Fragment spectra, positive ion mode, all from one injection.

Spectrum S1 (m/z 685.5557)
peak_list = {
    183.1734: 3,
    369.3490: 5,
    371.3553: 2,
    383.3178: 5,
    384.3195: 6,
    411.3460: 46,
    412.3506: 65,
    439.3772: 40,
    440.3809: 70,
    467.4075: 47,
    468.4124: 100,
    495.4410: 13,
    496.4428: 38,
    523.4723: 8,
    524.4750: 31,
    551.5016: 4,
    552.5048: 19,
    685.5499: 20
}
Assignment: Tentative composition C45H74NaO3+. Another ion of the same compound would help confirm this. Some main peaks are unassigned, so the spectrum may be mixed. RT = 9.2 min

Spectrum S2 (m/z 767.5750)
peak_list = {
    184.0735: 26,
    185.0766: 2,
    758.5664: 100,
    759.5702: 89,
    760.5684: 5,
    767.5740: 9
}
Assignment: Tentative composition C44H81NO7P+. What was isolated is the M+1 isotope of that ion. RT = 6.3 min

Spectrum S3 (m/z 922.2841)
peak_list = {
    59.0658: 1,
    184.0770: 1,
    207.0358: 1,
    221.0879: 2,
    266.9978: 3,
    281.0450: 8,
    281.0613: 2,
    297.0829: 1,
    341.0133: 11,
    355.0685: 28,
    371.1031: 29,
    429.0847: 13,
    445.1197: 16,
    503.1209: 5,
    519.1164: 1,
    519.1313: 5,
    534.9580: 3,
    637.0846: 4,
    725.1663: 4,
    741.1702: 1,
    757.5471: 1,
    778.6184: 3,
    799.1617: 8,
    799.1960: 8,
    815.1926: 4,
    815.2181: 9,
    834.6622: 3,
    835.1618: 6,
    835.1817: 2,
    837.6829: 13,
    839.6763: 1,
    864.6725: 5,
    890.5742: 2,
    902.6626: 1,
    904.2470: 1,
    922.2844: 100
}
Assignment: Reads as siloxane background ion. (p = 0.95). RT = 8.4 min

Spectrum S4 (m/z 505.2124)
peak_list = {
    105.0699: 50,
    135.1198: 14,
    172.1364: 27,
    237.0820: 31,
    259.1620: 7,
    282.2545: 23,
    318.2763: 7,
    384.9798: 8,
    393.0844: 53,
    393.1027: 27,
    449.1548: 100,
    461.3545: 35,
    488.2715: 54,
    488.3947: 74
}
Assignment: Losses from the precursor: C4H8 to 449.1548. Fragments with one fitting formula: 105.0699 C8H9+. No formula scored well. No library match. RT = 1.1 min

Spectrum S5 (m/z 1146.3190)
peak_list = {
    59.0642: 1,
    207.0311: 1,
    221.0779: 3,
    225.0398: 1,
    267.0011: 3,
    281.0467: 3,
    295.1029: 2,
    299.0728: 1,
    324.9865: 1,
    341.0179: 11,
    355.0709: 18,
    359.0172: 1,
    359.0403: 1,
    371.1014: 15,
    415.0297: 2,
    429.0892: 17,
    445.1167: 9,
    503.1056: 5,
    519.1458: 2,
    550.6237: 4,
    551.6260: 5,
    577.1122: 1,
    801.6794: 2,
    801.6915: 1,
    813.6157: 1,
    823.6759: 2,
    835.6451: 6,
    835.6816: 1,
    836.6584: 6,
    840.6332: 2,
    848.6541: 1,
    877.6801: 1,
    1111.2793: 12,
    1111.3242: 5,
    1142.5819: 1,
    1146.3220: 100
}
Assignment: Reads as siloxane background ion. (p = 0.95). RT = 8.1 min

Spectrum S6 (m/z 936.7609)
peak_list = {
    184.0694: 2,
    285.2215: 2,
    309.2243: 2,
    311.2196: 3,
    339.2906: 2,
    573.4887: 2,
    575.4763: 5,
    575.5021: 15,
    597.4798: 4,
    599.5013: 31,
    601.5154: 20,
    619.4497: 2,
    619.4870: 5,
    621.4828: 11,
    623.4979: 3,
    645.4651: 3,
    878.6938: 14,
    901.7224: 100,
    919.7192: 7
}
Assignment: Tentative composition C59H102NO7+. RT = 9.0 min

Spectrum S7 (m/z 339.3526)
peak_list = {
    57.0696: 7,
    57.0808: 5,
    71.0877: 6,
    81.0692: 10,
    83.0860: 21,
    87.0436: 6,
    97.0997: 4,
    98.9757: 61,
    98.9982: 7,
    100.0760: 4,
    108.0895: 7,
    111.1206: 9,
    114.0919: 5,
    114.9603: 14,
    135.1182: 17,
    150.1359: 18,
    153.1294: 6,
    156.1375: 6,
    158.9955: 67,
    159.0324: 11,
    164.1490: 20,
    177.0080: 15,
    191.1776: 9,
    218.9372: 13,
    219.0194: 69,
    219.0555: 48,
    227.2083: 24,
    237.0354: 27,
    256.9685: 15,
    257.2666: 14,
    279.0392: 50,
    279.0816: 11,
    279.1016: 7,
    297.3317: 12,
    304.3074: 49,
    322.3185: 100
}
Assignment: Fragments with one fitting formula: 135.1182 C10H15+, 87.0436 C4H7O2+, 83.0860 C6H11+, 57.0696 C4H9+. No formula scored well. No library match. RT = 4.4 min

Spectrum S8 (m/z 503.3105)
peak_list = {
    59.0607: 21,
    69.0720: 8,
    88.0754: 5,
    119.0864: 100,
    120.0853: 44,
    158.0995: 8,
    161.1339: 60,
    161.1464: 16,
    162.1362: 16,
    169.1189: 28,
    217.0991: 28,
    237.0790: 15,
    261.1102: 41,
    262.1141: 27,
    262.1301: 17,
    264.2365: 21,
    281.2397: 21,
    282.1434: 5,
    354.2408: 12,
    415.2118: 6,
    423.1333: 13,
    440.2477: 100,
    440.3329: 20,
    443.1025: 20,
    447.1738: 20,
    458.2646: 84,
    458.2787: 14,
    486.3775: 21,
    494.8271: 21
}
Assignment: Fragments with one fitting formula: 161.1339 C12H17+, 119.0864 C9H11+, 59.0607 C2H7N2+. No formula scored well. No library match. RT = 1.1 min

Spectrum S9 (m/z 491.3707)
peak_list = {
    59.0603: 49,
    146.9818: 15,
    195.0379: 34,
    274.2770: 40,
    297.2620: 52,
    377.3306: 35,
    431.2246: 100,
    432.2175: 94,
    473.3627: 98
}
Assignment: Losses from the precursor: H2O to 473.3627. Fragments with one fitting formula: 59.0603 C2H7N2+. No formula scored well. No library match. RT = 1.1 min

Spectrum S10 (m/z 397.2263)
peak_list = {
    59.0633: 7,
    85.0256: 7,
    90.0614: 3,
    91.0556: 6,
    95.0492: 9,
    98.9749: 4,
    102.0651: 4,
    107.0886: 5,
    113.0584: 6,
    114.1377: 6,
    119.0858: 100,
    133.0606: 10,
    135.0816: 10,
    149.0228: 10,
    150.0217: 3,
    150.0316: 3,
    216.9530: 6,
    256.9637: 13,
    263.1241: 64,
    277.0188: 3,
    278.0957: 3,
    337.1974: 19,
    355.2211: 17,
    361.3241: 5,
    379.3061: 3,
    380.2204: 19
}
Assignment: Fragments with one fitting formula: 135.0816 C9H11O+, 119.0858 C9H11+, 91.0556 C7H7+. No formula scored well. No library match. RT = 1.0 min

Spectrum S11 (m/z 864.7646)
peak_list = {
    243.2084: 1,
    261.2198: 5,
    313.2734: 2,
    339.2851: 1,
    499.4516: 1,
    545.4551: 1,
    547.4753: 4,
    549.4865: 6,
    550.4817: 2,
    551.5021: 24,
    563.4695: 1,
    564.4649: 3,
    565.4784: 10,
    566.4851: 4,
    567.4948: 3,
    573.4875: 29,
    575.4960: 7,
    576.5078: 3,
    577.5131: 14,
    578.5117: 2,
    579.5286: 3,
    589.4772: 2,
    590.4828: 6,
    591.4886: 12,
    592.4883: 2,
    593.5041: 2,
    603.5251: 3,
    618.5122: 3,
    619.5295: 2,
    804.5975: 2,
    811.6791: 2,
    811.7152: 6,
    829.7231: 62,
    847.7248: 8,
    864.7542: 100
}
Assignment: Tentative composition C53H102NO7+. RT = 9.3 min

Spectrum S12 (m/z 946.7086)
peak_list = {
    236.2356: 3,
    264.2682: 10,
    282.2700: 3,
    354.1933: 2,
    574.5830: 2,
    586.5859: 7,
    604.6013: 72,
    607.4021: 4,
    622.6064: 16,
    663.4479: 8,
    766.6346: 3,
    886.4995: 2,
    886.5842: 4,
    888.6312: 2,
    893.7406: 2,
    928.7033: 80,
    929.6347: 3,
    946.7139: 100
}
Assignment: Losses from the precursor: H2O to 928.7033, C12H20O10 to 622.6064. No formula scored well. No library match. RT = 7.7 min

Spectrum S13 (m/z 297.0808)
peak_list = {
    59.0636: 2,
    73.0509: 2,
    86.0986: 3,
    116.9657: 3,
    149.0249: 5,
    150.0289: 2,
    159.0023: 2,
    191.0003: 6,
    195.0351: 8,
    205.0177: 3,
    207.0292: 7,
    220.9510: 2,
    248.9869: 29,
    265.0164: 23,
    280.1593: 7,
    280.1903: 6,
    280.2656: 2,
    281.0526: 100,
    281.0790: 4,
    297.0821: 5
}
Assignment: Reads as siloxane background ion. (p = 0.95). RT = 3.5 min

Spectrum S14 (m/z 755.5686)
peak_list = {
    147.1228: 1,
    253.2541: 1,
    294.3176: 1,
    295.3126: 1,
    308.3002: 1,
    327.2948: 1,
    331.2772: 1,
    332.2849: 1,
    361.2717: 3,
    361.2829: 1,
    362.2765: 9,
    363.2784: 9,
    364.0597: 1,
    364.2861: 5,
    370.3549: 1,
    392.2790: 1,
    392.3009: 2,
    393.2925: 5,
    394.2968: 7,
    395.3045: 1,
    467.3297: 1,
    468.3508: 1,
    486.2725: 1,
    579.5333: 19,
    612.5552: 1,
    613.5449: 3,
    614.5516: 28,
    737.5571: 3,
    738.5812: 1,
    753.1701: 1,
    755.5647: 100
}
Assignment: Losses from the precursor: C2H8NO4P to 614.5516. Candidate ion formulas, none certain: C42H80N2O7P+ (score 0.36, explains 91%). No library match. RT = 7.4 min

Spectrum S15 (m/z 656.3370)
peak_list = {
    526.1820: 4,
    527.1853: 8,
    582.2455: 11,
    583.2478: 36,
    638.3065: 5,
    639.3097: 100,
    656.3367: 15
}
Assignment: Tentative composition C33H54NO8P2+. What was isolated is the M+2 isotope of that ion. (p = 0.55). RT = 2.7 min

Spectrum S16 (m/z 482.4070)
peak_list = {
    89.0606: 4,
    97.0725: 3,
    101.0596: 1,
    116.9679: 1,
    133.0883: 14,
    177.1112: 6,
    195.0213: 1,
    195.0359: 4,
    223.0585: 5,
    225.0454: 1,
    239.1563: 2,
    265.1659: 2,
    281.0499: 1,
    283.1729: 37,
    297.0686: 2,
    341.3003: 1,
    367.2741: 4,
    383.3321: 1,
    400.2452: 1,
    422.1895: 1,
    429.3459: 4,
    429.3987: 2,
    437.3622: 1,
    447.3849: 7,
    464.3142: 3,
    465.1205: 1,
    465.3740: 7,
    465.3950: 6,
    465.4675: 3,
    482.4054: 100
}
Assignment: Tentative composition C25H56NO7+. A better scan would help confirm this. RT = 3.4 min

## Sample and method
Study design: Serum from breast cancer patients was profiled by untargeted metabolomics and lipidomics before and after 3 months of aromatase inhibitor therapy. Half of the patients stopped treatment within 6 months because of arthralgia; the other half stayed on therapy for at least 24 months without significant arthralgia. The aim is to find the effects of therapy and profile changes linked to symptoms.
Method: positive mode
Run type: pooled QC
Dataset: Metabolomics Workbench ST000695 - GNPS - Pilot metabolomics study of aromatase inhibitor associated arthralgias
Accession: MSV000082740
